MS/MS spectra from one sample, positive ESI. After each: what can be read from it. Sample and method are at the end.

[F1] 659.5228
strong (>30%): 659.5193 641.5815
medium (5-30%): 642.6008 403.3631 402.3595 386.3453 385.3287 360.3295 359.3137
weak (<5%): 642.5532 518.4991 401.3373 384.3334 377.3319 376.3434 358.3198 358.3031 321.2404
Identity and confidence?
Best ion formula, uncertain: C39H72NaO6+. Another ion of the same compound would help confirm this. tR 10.3 min.

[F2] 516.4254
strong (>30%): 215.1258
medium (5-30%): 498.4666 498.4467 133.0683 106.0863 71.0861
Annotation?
Fragments with one fitting formula: 106.0863 C4H12NO2+, 71.0861 C5H11+. tR 10.4 min.

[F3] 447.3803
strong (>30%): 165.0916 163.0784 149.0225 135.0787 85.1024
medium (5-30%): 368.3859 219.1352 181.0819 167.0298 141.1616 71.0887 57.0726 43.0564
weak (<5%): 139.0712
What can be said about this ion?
Best ion formula, uncertain: C29H51O3+. A better scan would help confirm this. tR 10.4 min.

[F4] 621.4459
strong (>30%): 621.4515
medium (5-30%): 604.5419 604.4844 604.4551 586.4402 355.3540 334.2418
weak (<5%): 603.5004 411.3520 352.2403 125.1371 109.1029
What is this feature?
Best ion formula, uncertain: C38H62NaO5+. Another ion of the same compound would help confirm this. tR 10.2 min.

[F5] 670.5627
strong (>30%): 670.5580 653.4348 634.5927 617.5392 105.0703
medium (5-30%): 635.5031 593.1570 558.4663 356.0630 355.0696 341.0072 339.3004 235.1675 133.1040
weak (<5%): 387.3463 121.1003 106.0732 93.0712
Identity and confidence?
Best ion formula, uncertain: C39H76NO7+. Another ion of the same compound would help confirm this. tR 10.1 min.

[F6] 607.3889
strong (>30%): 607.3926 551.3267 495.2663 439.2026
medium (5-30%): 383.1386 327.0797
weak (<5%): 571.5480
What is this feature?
Neutral losses: C4H8 to 551.3267. Likely formula C38H55O4P ([M+H]+, ion C38H56O4P+). Estimated probability 0.86. tR 10.4 min.
Chance of each structure for C38H55O4P [M+H]+: CC(C)(C)c1ccc(OP(=O)(Oc2ccc(C(C)(C)C)cc2C(C)(C)C)Oc2ccc(C(C)(C)C)cc2C(C)(C)C)cc1 (in silico) 16%; (2-tert-butylphenyl) bis(2,4-ditert-butylphenyl) phosphate, CC(C)(C)c1ccc(OP(=O)(Oc2ccccc2C(C)(C)C)Oc2ccc(C(C)(C)C)cc2C(C)(C)C)c(C(C)(C)C)c1 4%; other 80%

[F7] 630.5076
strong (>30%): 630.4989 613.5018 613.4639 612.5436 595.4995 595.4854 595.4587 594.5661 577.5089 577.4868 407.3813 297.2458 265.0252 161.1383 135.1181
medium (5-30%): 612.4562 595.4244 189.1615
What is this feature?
Best ion formula, uncertain: C39H68NO5+. A better scan would help confirm this. tR 10.3 min.

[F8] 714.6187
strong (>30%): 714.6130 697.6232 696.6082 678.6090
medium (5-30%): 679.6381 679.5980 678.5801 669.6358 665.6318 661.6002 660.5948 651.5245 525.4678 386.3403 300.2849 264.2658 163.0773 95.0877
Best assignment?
Neutral losses: H2O to 696.6082. Best ion formula, uncertain: C42H84NO7+. A better scan would help confirm this. Estimated probability 0.79. tR 10.3 min.

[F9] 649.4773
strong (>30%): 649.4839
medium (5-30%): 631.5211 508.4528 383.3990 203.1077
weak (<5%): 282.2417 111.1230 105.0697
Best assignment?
Likely formula C40H66O5 ([M+Na]+, ion C40H66NaO5+). Another ion of the same compound would help confirm this. Estimated probability 0.81. tR 10.3 min.

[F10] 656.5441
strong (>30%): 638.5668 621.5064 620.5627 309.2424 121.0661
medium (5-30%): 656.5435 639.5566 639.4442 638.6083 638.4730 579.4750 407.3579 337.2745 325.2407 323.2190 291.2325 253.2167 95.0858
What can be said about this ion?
Neutral losses: H2O + NH3 to 621.5064. Fragments with one fitting formula: 95.0858 C7H11+. tR 10.2 min.

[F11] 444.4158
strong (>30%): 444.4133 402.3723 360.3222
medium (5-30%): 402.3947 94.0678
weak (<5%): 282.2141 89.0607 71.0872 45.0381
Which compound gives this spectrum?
Neutral losses: C3H6 to 402.3723. Best ion formula, uncertain: C28H55NNaO+. Another ion of the same compound would help confirm this. Estimated probability 0.50. tR 10.1 min.

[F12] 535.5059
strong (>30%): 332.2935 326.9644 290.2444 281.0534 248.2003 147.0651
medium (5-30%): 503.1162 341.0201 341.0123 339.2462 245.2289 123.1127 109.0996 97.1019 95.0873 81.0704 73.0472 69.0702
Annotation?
Fragments with one fitting formula: 97.1019 C7H13+, 81.0704 C6H9+, 69.0702 C5H9+. tR 10.2 min.

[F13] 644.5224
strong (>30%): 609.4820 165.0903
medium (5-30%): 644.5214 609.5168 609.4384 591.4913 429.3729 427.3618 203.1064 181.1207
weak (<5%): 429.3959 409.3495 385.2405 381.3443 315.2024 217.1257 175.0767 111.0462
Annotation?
Neutral losses: H2O + NH3 to 609.4820. Fragments: 429.3729 C29H49O2+, 181.1207 C11H17O2+, 165.0903 C10H13O2+. Likely formula C40H66O5 ([M+NH4]+, ion C40H70NO5+). tR 10.3 min.

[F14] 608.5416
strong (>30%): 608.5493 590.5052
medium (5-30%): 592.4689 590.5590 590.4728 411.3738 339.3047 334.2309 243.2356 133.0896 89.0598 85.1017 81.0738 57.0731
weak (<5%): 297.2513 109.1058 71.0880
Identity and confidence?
Fragments with one fitting formula: 89.0598 C4H9O2+, 85.1017 C6H13+. Tentative formulas, best first: C41H70NO2+ (score 0.26, explains 46%). tR 10.2 min.

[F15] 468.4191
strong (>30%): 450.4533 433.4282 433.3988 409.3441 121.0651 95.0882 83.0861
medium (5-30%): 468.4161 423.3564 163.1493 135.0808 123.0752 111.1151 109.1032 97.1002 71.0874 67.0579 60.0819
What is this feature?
Neutral losses: C3H9N to 409.3441. Fragments with one fitting formula: 163.1493 C12H19+, 97.1002 C7H13+, 83.0861 C6H11+. tR 10.2 min.

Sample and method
Source given for the study: unidentified soil organisms
Acquired on: TripleTOF 5600
This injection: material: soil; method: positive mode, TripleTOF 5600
Data set: Nitrogen deposition soil samples
Keywords: untargeted soil metabolomics
MassIVE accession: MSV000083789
